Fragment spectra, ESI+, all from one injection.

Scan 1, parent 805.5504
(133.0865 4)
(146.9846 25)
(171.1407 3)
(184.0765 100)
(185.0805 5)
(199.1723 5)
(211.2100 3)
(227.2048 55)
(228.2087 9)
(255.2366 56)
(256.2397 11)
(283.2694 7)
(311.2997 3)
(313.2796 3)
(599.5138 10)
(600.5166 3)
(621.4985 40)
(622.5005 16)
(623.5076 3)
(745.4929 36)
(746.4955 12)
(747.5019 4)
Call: Tentative composition C45H78N2O8P+. RT = 10.0 min.
Assigned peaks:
- 146.9846 C4H4O4P+
- 184.0765 C12H10NO+
- 745.4929 C42H70N2O7P+ loss of C3H8O

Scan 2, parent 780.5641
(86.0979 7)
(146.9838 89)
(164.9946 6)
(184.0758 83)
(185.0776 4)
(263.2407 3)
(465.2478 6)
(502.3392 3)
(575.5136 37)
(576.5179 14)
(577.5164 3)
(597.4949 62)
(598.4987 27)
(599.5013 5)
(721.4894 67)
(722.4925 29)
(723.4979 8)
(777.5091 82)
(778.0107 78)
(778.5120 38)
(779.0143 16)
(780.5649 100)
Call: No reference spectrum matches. No formula scored well. Losses from the precursor: C3H9N to 721.4894. Low-mass fragments fit 86.0979 C5H12N+. RT = 10.5 min

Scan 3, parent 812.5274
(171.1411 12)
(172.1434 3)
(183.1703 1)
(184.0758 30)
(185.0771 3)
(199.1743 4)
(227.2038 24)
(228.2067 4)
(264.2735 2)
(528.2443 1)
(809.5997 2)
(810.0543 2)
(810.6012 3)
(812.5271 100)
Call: Tentative composition C45H76NNaO8P+. This ion alone may not settle the call. RT = 10.8 min

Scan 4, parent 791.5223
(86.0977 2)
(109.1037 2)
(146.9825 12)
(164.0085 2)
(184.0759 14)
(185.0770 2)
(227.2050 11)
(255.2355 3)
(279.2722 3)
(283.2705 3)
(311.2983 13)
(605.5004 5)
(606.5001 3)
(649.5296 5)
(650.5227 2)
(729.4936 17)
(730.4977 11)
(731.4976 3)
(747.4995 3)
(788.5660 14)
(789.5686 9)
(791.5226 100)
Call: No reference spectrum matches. No formula scored well. Losses from the precursor: C2H4O2 to 731.4976. Low-mass fragments fit 86.0977 C5H12N+. RT = 11.0 min

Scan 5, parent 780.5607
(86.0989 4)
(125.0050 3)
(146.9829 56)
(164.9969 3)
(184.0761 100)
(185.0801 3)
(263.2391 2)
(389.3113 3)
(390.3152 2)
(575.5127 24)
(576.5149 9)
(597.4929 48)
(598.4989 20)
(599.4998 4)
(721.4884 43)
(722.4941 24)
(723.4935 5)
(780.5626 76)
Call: A weak lead: PC 36:5, C44H78NO8P, [M+H]+. RT = 11.1 min.
Assigned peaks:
- 146.9829 C4H4O4P+
- 184.0761 C12H10NO+
- 597.4929 C39H65O4+ loss of C5H14NO4P
- 780.5626 precursor

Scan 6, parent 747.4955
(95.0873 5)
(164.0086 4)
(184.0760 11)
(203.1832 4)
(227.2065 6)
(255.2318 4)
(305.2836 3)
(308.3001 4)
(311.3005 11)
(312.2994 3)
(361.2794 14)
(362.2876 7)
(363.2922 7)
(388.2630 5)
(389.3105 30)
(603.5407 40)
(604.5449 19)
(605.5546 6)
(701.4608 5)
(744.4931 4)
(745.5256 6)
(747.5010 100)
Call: Tentative composition C43H72O8P+. This ion alone may not settle the call. RT = 11.1 min

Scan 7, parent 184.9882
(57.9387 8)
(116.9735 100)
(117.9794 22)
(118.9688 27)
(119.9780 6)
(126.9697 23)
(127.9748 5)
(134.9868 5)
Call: Reads as inorganic or metal-containing ion. RT = 11.7 min

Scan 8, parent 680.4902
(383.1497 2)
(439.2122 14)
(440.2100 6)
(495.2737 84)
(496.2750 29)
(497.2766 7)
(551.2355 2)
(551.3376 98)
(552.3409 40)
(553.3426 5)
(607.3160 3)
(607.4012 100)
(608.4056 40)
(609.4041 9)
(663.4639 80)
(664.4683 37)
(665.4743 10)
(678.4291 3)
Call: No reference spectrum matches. Candidate ion formulas, none certain: C42H66NO6+ 0.54. Top candidate: [M+NH4]+ of C42H62O6. Under C42H66NO6+: fragment formulas: 663.4639 C42H63O6+, 607.4012 C38H55O6+, 551.3376 C34H47O6+, 495.2737 C30H39O6+, 440.2100 C25H30NO6+, 439.2122 C26H31O6+. Losses from the precursor: NH3 to 663.4639. RT = 11.8 min

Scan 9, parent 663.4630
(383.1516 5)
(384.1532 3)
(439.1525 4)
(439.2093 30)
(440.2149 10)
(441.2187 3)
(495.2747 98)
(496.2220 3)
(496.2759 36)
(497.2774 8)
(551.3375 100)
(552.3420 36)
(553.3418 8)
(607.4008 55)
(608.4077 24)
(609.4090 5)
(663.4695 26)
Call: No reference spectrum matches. Candidate ion formulas, none certain: C35H68O9P+ 0.13. Losses from the precursor: C4H8 to 607.4008. RT = 11.8 min

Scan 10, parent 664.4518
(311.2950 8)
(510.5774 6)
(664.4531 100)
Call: Tentative composition C42H64O4P+. What was isolated is the M+1 isotope of that ion. RT = 12.0 min

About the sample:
Source given for the study: food metagenome
Mass spectrometer: maXis
Extract: ethanol
Method: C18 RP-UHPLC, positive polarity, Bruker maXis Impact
Dataset: GFOP - Food - Plate5 meat
